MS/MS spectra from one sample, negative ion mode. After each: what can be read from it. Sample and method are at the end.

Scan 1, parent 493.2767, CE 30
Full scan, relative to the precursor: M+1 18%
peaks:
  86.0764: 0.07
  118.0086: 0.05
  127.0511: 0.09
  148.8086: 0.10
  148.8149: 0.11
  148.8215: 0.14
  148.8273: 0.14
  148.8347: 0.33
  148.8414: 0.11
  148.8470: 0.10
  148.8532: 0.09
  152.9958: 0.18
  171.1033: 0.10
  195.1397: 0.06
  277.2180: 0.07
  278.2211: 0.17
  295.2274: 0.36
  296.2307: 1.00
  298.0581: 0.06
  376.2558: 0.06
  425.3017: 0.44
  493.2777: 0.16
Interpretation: Ion formula C23H43NO8P-; adduct and structure open. The selected precursor is its M+1 isotope peak. It comes off at 1.2 min.

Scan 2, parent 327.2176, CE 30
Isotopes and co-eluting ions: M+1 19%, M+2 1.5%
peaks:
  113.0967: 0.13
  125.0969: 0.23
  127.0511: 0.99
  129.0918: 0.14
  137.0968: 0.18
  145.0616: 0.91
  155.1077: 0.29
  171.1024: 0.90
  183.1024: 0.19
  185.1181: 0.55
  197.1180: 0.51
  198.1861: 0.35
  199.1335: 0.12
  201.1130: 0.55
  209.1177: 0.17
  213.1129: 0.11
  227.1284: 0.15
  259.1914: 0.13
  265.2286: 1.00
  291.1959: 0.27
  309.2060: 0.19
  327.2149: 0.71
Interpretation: Neutral losses: H2O to 309.2060, 2 H2O to 291.1959. Formula: undetermined. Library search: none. It comes off at 1.2 min.

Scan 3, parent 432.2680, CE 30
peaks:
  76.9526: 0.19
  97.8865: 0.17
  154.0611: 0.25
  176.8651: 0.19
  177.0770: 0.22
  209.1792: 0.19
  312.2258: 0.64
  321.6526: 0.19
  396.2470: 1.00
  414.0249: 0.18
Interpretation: Tentative composition C22H39O8-. The selected precursor is its M+1 isotope peak. The spectrum may be mixed. It comes off at 1.2 min.

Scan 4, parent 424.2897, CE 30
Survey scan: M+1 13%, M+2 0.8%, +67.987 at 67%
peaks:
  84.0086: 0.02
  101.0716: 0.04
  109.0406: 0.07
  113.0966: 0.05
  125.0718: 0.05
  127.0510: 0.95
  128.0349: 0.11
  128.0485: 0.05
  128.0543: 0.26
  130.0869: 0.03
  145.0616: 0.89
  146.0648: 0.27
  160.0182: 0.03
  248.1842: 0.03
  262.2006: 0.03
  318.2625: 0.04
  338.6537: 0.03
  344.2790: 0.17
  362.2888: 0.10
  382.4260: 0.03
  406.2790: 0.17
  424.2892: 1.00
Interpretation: Likely formula C23H40N2O5 ([M-H]-, ion C23H39N2O5-). Likely class: Carboxylic acids and derivatives. The selected precursor is its M+1 isotope peak. It comes off at 1.2 min.

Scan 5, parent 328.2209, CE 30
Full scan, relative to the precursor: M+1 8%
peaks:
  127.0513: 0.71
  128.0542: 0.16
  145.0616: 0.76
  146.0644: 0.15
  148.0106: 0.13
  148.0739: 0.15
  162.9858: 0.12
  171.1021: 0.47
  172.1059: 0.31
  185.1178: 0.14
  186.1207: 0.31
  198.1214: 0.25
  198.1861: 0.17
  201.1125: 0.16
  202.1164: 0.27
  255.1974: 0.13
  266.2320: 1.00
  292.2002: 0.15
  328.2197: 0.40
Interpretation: Tentative composition C18H31O5-. The selected precursor is its M+1 isotope peak. It comes off at 1.2 min.

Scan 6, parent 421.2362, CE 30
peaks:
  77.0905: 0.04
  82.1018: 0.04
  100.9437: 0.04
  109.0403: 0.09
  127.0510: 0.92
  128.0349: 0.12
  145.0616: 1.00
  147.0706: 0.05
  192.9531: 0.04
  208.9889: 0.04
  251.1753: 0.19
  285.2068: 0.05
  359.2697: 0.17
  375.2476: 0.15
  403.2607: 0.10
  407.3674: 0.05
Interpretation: Ranked ion formulas (unconfirmed): C19H37N2O6S- (70% of fragment height). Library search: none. The spectrum may be mixed. It comes off at 1.2 min.

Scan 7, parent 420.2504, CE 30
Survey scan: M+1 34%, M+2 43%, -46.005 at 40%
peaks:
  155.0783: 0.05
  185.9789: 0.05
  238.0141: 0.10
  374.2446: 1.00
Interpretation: Tentative composition C22H34N3O5-. It comes off at 1.2 min.
Fragment ions: 374.2446 C21H32N3O3- loss of CH2O2

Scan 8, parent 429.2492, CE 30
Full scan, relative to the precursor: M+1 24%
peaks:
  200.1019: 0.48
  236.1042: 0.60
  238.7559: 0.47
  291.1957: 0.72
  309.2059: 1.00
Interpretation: Tentative composition C22H37O8-. It comes off at 1.2 min.
Fragment ions: 236.1042 C13H16O4-• | 291.1957 C18H27O3- | 309.2059 C18H29O4-

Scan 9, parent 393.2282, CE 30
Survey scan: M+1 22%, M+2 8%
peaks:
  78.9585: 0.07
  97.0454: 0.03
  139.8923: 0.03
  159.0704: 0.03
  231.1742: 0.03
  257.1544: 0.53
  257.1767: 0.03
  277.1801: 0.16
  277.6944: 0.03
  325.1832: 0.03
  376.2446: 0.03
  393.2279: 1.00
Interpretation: Tentative composition C22H33O6-. It comes off at 1.2 min.
Fragment ions: 231.1742 C16H23O- | 257.1544 C17H21O2- | 257.1767 C14H25O4- | 277.1801 C17H25O3- | 393.2279 C22H33O6- precursor

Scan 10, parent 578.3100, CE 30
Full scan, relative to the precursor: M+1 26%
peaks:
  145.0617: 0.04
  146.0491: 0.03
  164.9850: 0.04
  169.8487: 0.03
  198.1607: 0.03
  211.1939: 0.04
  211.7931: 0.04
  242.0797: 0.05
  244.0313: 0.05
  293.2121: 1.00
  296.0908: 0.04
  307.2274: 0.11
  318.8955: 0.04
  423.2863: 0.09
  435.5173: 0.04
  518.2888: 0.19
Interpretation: Tentatively the lipid LPC 18:3;O (C26H48NO8P, [M+HCOO]-). It comes off at 1.2 min.
Fragment ions: 242.0797 C7H17NO6P- | 293.2121 C18H29O3- | 307.2274 C19H31O3- | 423.2863 C21H44O6P- | 518.2888 C25H45NO8P- loss of C2H4O2

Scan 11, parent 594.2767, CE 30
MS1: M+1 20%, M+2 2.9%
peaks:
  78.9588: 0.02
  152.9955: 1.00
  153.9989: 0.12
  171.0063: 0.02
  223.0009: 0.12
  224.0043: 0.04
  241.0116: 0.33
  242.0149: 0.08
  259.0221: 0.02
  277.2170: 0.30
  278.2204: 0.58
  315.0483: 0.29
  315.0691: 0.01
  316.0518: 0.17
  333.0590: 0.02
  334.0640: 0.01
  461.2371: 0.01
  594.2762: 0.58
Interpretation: Ion formula C27H46O12P-; adduct and structure open. Likely class: Glycerophospholipids. The selected precursor is its M+1 isotope peak. It comes off at 1.2 min.

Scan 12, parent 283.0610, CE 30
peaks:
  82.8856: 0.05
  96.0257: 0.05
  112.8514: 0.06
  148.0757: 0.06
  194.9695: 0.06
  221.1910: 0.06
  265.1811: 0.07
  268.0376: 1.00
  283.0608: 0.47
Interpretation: Tentatively Acacetin, COc1ccc(-c2cc(=O)c3c(O)cc(O)cc3o2)cc1 or a related isomer (C16H12O5, [M-H]-). The spectrum may be mixed. It comes off at 1.2 min.
Fragment ions: 268.0376 C15H8O5-• | 283.0608 C16H11O5- precursor
Possible structures for C16H12O5 [M-H]- (probability): Genkwanin, COc1cc(O)c2c(=O)cc(-c3ccc(O)cc3)oc2c1 (30%) | Acacetin, COc1ccc(-c2cc(=O)c3c(O)cc(O)cc3o2)cc1 (5%) | Prunetin, COc1cc(O)c2c(=O)c(-c3ccc(O)cc3)coc2c1 (4%) | biochanin A, COc1ccc(-c2coc3cc(O)cc(O)c3c2=O)cc1 (3%) | not listed (58%)

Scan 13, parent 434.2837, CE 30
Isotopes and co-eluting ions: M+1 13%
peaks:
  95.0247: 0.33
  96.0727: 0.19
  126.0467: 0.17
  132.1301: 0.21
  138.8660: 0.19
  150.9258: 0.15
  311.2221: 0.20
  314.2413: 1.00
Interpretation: Ion formula C22H41O8-; adduct and structure open. The selected precursor is its M+1 isotope peak. It comes off at 1.2 min.

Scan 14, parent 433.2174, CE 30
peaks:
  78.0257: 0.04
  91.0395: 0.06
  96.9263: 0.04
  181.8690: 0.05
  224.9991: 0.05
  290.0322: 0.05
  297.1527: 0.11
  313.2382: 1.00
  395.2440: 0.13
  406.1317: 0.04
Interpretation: Tentative composition C22H36ClO6-. The selected precursor is its M+2 isotope peak. The spectrum may be mixed. It comes off at 1.2 min.

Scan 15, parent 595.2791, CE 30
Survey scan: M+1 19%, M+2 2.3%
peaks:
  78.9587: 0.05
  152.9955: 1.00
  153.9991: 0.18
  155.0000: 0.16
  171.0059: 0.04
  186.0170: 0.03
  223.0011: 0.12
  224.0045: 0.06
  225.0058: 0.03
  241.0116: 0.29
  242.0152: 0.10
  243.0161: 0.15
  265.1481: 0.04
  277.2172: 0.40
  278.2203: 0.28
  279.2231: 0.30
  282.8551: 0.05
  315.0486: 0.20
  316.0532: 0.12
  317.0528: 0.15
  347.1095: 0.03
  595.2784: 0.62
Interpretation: Likely the lipid LPI 18:3 (C27H47O12P, [M-H]-). The selected precursor is its M+2 isotope peak. It comes off at 1.2 min.

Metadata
Sample origin: Helicoverpa armigera
Instrument: Thermo Fusion Tribrid Orbitrap
Study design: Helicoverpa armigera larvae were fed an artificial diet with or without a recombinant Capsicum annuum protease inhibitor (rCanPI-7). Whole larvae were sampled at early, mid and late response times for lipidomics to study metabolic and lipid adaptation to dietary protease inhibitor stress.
Sample metadata: material: whole larvae; treatment: artificial diet (control); time: early response (0.5-6 h); method: negative mode; medium: artificial diet
Project: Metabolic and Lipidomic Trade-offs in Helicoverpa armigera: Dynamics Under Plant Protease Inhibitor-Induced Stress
